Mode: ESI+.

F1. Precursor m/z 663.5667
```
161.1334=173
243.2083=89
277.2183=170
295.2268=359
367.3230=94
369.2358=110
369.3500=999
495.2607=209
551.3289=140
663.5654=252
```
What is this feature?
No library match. No confident formula. By mass alone: 161.1334 C12H17+. Observed at 572 s.

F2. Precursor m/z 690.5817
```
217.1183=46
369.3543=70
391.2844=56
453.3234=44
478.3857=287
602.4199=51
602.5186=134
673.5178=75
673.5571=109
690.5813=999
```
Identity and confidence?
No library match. No confident formula. Precursor loses NH3 to 673.5571. Observed at 576 s.

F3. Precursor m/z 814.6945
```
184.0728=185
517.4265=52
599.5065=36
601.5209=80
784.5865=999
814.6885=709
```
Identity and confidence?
Composition C51H92NO6+; not identified further. A better scan would help confirm this. Observed at 576 s.

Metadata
Organism or sample type: Mus musculus
Run details: time: 10 months; material: plasma; treatment: maternal control diet plus BPA
Study: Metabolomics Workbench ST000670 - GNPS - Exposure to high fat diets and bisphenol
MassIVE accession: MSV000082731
